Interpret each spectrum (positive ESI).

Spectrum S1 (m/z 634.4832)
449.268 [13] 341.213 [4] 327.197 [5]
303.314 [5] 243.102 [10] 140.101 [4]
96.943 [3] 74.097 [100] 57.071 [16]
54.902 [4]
Fragments with one fitting formula: 74.097 C4H12N+. Candidate ion formulas, none certain: C41H64NO4+ 0.47. It comes off at 11.5 min.

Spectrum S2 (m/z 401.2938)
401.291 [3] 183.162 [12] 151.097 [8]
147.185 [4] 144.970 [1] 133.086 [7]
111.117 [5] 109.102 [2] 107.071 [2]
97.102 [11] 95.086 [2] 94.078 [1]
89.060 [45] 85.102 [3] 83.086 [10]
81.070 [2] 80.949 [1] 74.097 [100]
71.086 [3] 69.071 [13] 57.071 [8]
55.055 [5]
Fragments with one fitting formula: 133.086 C6H13O3+, 97.102 C7H13+, 89.060 C4H9O2+, 83.086 C6H11+, 74.097 C4H12N+, 69.071 C5H9+. Often a marker: 89.060 (polyethylene glycol unit); isomers are possible. It comes off at 11.4 min.

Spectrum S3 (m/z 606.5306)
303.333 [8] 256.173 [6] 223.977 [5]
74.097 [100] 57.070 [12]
Fragments with one fitting formula: 74.097 C4H12N+, 57.070 C4H9+. Candidate ion formulas, none certain: C34H72NO7+ 0.39. It comes off at 11.4 min.

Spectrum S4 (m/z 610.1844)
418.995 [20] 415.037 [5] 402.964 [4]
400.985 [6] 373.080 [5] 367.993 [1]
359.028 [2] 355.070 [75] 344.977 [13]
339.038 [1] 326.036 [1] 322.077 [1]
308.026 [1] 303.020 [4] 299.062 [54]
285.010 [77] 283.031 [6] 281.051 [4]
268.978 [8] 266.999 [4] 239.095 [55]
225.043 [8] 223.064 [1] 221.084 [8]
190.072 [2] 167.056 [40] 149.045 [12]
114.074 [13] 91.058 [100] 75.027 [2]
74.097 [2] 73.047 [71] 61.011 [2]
Likely siloxane background ion. Estimated probability 0.95. It comes off at 11.3 min.

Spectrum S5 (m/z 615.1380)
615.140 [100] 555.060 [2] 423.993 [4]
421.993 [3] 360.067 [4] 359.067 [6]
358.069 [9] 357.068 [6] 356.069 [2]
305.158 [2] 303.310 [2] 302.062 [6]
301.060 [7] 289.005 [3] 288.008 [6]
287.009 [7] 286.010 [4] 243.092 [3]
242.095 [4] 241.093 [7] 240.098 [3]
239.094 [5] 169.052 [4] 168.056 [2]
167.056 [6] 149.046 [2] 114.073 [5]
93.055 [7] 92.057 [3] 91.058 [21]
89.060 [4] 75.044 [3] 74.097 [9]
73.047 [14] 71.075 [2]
Fragments with one fitting formula: 168.056 C10H6N3+, 149.046 C6H5N4O+, 93.055 C3H9O3+, 89.060 C4H9O2+, 75.044 C3H7O2+, 74.097 C4H12N+. Often a marker: 89.060 (polyethylene glycol unit); isomers are possible. It comes off at 11.4 min.

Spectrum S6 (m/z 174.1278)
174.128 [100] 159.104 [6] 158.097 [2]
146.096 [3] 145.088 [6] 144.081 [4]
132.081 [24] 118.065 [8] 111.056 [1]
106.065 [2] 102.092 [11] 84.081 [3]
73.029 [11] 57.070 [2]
[M+H]+ of C12H15N, probably 2,2,4-Trimethyl-1,2-dihydroquinoline, CC1=CC(C)(C)Nc2ccccc21. Class: Quinolines and derivatives. Estimated probability 0.76. It comes off at 11.5 min.
Possible structures for C12H15N [M+H]+ (probability): 2,2,4-Trimethyl-1,2-dihydroquinoline, CC1=CC(C)(C)Nc2ccccc21: 76%; none of these: 24%
Annotated peaks: m/z 57.070 C4H9+; m/z 84.081 C5H10N+ (loss of C7H6); m/z 106.065 C7H8N+ (loss of C5H8); m/z 118.065 C8H8N+ (loss of C4H8); m/z 132.081 C9H10N+ (loss of C3H6); m/z 144.081 C10H10N+ (loss of C2H6); m/z 145.088 C10H11N+•; m/z 146.096 C10H12N+ (loss of C2H4); m/z 158.097 C11H12N+ (loss of CH4); m/z 159.104 C11H13N+•; m/z 174.128 C12H16N+ (precursor)

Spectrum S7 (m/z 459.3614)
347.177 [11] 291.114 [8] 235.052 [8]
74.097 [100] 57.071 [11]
Fragments with one fitting formula: 74.097 C4H12N+. Candidate ion formulas, none certain: C25H51N2O3S+ 0.10. It comes off at 11.4 min.

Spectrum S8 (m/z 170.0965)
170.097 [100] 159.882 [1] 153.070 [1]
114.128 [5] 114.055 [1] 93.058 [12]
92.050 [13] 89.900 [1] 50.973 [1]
Tentative composition C12H12N+. This spectrum alone may not be enough to confirm it. Estimated probability 0.70. It comes off at 11.3 min.
Annotated peaks: m/z 92.050 C6H6N+ (loss of C6H6); m/z 93.058 C6H7N+•; m/z 153.070 C12H9+ (loss of NH3); m/z 170.097 C12H12N+ (precursor)

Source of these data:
Source given for the study: environmental samples
Mass spectrometer: Q Exactive HF
Preparation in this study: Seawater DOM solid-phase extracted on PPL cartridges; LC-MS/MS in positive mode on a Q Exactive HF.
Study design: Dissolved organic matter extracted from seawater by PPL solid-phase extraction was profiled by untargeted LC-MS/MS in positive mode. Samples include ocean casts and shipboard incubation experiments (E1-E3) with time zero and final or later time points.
Setting: ocean cast 12
Method: LC-MS/MS positive mode, Q Exactive HF
Extract: PPL solid-phase extraction
Material: seawater dissolved organic matter
Title: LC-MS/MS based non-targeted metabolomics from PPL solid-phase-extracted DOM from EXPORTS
Keywords: DOM, LC-MS/MS
